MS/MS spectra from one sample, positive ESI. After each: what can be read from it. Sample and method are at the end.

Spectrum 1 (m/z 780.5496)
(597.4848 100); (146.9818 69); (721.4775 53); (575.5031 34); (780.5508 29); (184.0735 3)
Ion C42H80NNaO8P+, likely [M+Na]+ of C42H80NO8P; structure open. Retention 18.9 min.

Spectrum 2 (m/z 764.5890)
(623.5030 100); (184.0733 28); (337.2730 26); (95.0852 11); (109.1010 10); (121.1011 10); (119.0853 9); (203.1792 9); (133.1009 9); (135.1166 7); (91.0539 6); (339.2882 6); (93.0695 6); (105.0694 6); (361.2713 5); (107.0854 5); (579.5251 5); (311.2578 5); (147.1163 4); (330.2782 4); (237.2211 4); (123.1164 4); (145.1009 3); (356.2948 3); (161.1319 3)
Fragments with one fitting formula: 133.1009 C10H13+, 121.1011 C9H13+, 119.0853 C9H11+, 109.1010 C8H13+, 95.0852 C7H11+. Retention 18.1 min.

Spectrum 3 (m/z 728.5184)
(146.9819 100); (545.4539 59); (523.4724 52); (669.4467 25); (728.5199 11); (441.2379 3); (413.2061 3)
Main product ions: 523.4724 C33H63O4+, 146.9819 C2H5NaO4P+. Ion C38H76NNaO8P+, likely [M+Na]+ of C38H76NO8P; structure open. Class: Glycerophospholipids. Retention 18.1 min.

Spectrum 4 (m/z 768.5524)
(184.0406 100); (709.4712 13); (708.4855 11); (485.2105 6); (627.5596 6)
Best ion formula, uncertain: C43H79NO8P+. This scan alone may not settle the call. Retention 17.7 min.

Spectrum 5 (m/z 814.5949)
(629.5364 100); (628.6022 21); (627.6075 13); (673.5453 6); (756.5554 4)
Best ion formula, uncertain: C45H85NO9P+. This scan alone may not settle the call. Retention 17.4 min.

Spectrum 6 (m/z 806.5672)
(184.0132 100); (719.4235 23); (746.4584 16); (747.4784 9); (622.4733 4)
Best ion formula, uncertain: C46H81NO8P+. Retention 17.6 min.

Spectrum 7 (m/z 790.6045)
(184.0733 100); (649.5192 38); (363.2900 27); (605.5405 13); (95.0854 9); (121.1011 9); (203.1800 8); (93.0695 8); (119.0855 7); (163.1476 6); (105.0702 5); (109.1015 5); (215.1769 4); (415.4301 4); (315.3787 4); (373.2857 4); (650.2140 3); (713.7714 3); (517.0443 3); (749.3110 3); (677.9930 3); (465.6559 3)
Fragments with one fitting formula: 163.1476 C12H19+, 121.1011 C9H13+, 119.0855 C9H11+, 95.0854 C7H11+, 93.0695 C7H9+. Retention 18.3 min.

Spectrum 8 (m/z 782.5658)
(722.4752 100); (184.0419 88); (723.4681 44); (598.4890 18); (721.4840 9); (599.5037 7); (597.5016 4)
Best ion formula, uncertain: C44H81NO8P+. Much of the strong signal is not assigned to this ion. Retention 19.0 min.

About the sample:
Species: Homo sapiens
MS platform: LTQ Orbitrap Velos
This injection: material: cultured cells (lipid extract); time: 24 h post infection; treatment: Zika virus infection; strain: Huh7 cell line; method: positive ion mode lipidomics, LC-MS/MS
Title: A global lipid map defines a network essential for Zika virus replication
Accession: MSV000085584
